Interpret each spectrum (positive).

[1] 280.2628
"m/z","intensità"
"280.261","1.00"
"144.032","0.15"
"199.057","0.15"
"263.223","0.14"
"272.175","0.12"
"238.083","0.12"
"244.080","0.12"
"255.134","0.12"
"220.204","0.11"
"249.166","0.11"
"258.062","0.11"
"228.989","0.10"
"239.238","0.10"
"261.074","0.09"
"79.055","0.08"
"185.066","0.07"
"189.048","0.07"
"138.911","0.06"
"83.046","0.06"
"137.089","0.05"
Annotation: Best ion formula, uncertain: C18H34NO+. This scan alone may not settle the call. RT 443 s.

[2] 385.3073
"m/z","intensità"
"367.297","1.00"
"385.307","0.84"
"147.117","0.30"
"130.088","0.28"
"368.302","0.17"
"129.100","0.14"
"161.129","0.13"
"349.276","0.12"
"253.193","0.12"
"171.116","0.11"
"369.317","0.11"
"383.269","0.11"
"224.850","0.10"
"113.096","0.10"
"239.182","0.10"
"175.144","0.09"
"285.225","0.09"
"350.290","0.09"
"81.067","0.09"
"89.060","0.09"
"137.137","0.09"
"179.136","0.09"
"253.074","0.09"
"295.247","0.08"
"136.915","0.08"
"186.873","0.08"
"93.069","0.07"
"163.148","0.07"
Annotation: Precursor loses H2O to 367.297. Low-mass fragments fit 171.116 C13H15+, 93.069 C7H9+, 89.060 C4H9O2+. RT 449 s.

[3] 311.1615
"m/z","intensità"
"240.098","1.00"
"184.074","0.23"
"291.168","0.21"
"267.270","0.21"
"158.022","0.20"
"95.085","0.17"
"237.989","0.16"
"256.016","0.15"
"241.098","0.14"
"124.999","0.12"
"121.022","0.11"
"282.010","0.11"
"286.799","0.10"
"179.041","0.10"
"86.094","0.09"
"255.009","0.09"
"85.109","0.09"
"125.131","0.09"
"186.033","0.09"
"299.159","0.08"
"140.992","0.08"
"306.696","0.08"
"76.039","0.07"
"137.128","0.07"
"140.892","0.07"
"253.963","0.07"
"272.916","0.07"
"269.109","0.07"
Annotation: Low-mass fragments fit 125.131 C9H17+, 95.085 C7H11+, 76.039 C2H6NO2+. RT 544 s.

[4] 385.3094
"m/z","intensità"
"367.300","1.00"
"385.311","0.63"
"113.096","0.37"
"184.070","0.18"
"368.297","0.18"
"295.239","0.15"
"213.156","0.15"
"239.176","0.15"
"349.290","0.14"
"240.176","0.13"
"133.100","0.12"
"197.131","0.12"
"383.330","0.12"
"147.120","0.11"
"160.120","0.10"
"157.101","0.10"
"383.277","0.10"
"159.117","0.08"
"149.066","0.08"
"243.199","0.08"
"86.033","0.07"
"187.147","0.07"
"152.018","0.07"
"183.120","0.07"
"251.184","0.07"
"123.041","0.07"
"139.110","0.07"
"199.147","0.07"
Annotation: Low-mass fragments fit 157.101 C12H13+, 133.100 C10H13+, 113.096 C7H13O+. RT 474 s.

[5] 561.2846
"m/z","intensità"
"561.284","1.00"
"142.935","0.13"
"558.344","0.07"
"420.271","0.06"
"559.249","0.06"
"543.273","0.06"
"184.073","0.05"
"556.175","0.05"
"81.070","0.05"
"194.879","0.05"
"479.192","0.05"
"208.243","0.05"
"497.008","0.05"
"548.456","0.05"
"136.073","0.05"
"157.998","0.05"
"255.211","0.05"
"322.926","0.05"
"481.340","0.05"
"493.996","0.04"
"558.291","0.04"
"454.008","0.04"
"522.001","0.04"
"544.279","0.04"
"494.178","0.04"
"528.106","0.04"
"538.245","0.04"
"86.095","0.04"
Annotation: Precursor loses H2O to 543.273. Low-mass fragments fit 86.095 C5H12N+, 81.070 C6H9+. RT 441 s.

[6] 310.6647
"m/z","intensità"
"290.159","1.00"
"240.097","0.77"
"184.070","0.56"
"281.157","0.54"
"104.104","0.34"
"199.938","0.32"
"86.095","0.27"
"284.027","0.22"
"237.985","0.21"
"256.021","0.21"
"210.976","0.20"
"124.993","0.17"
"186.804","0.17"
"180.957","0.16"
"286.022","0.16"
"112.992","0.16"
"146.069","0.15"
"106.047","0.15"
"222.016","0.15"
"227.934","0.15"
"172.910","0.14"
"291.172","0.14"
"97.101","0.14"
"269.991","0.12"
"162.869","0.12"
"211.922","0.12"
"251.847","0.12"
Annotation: Low-mass fragments fit 97.101 C7H13+, 86.095 C5H12N+. RT 519 s.

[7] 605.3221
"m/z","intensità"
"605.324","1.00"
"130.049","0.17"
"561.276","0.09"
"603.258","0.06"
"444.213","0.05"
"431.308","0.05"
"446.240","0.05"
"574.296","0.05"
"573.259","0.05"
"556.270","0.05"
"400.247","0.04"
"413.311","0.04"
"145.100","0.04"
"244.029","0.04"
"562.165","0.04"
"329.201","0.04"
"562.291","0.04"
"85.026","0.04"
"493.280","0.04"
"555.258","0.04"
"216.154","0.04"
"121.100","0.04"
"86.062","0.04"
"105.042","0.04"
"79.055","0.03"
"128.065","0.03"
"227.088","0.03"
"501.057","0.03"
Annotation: Low-mass fragments fit 145.100 C11H13+, 130.049 C5H8NO3+, 121.100 C9H13+. RT 438 s.

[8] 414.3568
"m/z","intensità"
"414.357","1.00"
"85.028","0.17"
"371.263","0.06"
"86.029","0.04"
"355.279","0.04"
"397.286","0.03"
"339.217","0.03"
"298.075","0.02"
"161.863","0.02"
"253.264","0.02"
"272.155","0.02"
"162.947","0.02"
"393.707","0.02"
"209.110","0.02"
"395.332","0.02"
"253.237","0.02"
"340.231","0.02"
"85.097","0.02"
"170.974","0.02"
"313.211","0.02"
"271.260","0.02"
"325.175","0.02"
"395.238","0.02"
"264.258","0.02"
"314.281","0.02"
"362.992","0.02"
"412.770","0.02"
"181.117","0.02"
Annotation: Composition C24H48NO4+; not identified further. RT 551 s.

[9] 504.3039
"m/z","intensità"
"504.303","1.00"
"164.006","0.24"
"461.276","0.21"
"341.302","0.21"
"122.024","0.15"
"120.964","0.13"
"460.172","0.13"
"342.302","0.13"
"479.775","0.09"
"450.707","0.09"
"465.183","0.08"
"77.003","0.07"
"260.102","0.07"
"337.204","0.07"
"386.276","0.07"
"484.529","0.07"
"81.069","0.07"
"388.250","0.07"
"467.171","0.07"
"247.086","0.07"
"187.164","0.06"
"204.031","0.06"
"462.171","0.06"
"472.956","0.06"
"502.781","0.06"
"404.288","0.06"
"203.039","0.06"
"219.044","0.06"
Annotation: Composition C23H48NNaO7P+; not identified further. This scan alone may not settle the call. RT 541 s.

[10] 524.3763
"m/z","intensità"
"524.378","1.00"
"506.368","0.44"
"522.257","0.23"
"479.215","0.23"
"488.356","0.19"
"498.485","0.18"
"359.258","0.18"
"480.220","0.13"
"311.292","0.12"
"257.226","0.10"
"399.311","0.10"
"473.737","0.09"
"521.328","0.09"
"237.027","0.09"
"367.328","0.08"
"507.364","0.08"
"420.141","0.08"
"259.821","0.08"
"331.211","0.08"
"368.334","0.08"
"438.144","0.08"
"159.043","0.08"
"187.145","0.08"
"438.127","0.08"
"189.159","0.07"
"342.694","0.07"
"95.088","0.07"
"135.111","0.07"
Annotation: Low-mass fragments fit 135.111 C5H15N2O2+. RT 466 s.

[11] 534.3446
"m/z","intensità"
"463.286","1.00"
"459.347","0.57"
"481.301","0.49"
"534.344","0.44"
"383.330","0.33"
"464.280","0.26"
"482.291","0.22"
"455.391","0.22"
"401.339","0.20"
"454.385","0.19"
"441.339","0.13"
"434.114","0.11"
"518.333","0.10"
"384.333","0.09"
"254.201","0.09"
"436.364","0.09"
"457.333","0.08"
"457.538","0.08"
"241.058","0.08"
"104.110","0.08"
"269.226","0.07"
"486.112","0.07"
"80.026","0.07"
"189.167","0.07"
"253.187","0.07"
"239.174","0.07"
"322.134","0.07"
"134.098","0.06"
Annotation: Best ion formula, uncertain: C27H52NO7S+. Likely class: Steroids and steroid derivatives. Estimated probability 0.62. RT 440 s.
Fragment ions: 134.098 C6H16NS+; 383.330 C24H47OS+; 401.339 C24H49O2S+; 441.339 C26H49O3S+; 454.385 C27H52NO4+; 457.333 C26H49O4S+; 459.347 C26H51O4S+; 463.286 C27H43O4S+; 464.280 C26H42NO4S+; 482.291 C26H44NO5S+; 534.344 precursor

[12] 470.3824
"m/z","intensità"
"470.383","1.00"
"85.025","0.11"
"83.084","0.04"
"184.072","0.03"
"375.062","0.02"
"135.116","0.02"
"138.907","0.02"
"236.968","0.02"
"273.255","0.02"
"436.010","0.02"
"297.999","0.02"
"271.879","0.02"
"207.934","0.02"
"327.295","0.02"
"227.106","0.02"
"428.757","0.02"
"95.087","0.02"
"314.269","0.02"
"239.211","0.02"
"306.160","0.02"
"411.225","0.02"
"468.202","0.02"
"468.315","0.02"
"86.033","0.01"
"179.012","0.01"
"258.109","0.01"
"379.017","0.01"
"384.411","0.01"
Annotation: Best ion formula, uncertain: C27H52NO5+. RT 531 s.

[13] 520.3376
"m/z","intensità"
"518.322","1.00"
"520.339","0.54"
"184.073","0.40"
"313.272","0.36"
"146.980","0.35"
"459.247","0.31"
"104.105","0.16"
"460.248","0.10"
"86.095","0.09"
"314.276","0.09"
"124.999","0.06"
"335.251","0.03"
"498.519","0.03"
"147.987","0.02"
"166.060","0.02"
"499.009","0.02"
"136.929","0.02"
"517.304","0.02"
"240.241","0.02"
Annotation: Composition C26H51NO7P+; not identified further. RT 495 s.

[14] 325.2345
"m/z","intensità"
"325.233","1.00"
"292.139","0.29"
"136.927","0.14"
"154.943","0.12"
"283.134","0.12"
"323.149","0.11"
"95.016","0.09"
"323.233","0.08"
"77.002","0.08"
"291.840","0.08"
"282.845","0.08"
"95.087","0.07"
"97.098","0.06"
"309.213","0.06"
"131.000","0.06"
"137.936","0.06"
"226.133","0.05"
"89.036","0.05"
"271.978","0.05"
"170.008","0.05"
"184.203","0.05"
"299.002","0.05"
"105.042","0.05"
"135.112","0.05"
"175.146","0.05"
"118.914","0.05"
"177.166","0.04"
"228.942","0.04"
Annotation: Best ion formula, uncertain: C17H34NaO4+. Another ion of the same compound would help confirm this. RT 558 s.

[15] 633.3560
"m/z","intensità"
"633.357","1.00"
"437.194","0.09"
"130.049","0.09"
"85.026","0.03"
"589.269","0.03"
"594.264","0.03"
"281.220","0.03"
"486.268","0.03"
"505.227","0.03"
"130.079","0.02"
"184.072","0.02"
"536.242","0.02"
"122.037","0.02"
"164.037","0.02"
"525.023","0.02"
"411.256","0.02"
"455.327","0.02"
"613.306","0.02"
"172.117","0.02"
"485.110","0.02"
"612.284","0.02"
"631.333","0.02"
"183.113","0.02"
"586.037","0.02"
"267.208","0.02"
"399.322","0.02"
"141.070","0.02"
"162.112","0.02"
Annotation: Low-mass fragments fit 130.049 C5H8NO3+. RT 450 s.

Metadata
Species: Mus musculus
Mass spectrometer: Bruker impact HD (Q-TOF)
Study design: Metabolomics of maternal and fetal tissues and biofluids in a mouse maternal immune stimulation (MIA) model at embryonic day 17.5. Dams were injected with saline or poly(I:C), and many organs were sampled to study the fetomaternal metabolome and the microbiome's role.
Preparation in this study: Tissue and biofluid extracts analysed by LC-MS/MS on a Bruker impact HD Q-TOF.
Time: embryonic day 17.5
Project: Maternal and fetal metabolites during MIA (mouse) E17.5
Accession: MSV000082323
